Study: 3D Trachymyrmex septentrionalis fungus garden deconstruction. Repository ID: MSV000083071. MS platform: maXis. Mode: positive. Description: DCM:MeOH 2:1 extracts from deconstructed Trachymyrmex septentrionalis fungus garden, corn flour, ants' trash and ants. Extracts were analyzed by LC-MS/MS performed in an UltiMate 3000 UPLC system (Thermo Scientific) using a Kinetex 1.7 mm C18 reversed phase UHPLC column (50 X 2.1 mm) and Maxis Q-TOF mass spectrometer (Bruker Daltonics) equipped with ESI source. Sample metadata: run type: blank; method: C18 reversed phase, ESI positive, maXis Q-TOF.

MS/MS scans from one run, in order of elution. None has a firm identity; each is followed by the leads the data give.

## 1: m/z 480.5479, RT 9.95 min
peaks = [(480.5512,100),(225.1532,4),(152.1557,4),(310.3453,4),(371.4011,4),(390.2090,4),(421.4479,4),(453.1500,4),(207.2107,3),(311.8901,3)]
Tentative composition C33H70N+. A better scan would help confirm this.

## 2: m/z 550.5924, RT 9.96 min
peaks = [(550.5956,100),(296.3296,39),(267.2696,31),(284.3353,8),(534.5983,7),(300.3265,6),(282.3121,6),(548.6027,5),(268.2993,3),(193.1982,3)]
Tentative composition C37H76NO+. A better scan would help confirm this.

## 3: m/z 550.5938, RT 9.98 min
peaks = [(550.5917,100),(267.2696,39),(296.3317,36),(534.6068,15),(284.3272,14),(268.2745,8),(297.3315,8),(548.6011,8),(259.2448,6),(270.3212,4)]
Tentative composition C37H76NO+. A better scan would help confirm this.
Peak assignments: m/z 267.2696 C18H35O+; m/z 296.3317 C20H42N+; m/z 550.5917 C37H76NO+ (precursor)

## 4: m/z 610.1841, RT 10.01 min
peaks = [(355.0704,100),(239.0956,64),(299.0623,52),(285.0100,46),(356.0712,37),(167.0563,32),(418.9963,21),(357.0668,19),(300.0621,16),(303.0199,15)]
Reads as siloxane background ion. A better scan would help confirm this.

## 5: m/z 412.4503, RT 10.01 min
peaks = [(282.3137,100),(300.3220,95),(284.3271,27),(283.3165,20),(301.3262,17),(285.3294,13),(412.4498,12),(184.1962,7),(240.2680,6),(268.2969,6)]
Tentative composition C27H58NO+. A better scan would help confirm this. Much of the strong signal is not assigned to this ion.

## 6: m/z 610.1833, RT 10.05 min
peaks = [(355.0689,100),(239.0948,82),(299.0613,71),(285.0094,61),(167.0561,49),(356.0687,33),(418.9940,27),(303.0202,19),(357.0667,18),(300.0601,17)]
Reads as siloxane background ion.

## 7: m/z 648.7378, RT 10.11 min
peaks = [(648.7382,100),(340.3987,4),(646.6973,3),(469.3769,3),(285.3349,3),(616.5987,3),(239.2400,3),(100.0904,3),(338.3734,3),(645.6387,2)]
Tentative composition C45H94N+. A better scan would help confirm this.

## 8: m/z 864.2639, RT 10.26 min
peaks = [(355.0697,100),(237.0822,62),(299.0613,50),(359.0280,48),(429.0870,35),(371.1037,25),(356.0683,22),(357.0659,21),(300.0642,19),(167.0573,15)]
Reads as siloxane background ion.

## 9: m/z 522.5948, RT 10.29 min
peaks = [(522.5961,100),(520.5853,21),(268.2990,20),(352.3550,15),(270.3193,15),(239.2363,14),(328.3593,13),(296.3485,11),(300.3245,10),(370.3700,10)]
Tentative composition C36H76N+.

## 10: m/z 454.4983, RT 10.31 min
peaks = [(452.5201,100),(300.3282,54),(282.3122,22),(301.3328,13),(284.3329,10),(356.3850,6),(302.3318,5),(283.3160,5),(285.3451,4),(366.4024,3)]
Tentative composition C30H64NO+. A better scan would help confirm this. Much of the strong signal is not assigned to this ion.

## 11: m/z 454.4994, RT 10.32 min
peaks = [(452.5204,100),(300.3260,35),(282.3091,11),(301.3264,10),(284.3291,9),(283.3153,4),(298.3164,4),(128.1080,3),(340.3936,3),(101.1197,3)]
Tentative composition C30H64NO+. A better scan would help confirm this. Much of the strong signal is not assigned to this ion.

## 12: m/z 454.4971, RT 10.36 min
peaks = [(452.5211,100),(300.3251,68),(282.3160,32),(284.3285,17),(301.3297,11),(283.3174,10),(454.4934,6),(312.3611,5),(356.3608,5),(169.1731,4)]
Tentative composition C30H64NO+. A better scan would help confirm this.

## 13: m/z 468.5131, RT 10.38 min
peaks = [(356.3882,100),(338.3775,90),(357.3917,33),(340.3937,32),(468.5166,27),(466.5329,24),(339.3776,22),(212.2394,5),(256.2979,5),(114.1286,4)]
Tentative composition C31H66NO+.
Peak assignments: m/z 114.1286 C7H16N+; m/z 212.2394 C14H30N+; m/z 338.3775 C23H48N+; m/z 340.3937 C23H50N+; m/z 356.3882 C23H50NO+; m/z 468.5166 C31H66NO+ (precursor)

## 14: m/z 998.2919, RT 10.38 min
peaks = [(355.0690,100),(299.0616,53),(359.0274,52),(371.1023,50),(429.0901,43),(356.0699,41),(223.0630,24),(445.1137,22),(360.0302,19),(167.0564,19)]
Reads as siloxane background ion.

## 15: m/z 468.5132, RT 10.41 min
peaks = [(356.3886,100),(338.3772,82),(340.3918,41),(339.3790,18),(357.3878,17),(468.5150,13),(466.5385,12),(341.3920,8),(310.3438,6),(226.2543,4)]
Tentative composition C31H66NO+.
Peak assignments: m/z 226.2543 C15H32N+; m/z 338.3772 C23H48N+; m/z 356.3886 C23H50NO+; m/z 468.5150 C31H66NO+ (precursor)

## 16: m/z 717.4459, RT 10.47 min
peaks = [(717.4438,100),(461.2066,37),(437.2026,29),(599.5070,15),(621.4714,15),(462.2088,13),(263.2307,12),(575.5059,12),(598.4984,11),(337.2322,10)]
A weak lead: PA 36:5, C39H67O8P, [M+Na]+.

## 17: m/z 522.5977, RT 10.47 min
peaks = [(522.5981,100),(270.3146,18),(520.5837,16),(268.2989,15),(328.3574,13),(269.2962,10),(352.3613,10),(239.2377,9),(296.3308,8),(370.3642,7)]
Tentative composition C36H76N+.

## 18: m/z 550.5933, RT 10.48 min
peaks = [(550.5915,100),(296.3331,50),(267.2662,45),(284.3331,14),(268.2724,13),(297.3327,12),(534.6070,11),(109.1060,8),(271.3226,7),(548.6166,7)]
Tentative composition C37H76NO+. A better scan would help confirm this.

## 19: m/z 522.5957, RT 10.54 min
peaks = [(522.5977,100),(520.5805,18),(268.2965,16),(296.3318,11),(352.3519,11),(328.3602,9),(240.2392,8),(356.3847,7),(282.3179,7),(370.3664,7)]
The ion is C36H76N+.

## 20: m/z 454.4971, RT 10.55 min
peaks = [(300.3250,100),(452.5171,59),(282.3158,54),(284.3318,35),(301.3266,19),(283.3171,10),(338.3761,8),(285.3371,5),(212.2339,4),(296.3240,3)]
Tentative composition C30H64NO+. A better scan would help confirm this.

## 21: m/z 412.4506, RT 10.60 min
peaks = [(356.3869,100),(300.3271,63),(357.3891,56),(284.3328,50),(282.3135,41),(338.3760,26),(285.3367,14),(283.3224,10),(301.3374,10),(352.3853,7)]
Tentative composition C27H58NO+. A better scan would help confirm this.

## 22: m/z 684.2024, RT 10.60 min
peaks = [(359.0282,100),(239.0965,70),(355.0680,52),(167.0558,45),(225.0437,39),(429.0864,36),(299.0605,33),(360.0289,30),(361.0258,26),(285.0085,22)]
Reads as siloxane background ion.

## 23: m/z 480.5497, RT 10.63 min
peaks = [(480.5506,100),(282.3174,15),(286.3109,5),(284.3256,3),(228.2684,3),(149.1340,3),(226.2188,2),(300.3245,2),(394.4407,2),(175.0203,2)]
Tentative composition C33H70N+.

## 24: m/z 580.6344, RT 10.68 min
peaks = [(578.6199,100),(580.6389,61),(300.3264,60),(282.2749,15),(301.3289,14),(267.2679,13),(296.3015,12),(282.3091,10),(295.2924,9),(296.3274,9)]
Tentative composition C39H82NO+. A better scan would help confirm this.

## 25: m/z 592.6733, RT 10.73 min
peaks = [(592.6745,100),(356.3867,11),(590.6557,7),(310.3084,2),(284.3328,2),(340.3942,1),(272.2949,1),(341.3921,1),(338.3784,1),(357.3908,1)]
The ion is C41H86N+. A better scan would help confirm this.

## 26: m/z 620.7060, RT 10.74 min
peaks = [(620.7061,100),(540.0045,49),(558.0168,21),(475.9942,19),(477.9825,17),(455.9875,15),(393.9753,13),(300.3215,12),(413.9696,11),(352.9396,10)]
Reads as inorganic or metal-containing ion.

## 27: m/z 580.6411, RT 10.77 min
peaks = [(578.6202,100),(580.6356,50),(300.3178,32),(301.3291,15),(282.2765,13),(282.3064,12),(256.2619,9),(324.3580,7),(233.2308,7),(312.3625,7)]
Tentative composition C39H82NO+. A better scan would help confirm this.

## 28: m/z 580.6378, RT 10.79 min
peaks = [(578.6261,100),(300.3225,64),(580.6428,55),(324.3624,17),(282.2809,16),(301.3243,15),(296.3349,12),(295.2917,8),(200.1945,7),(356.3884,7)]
Tentative composition C39H82NO+.

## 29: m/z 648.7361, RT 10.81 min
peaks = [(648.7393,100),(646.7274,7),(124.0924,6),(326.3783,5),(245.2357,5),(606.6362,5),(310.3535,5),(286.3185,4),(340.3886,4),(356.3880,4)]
Tentative composition C45H94N+.

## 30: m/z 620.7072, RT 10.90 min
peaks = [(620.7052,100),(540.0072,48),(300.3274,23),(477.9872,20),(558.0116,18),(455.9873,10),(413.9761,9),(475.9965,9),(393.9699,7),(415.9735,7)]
Reads as inorganic or metal-containing ion.
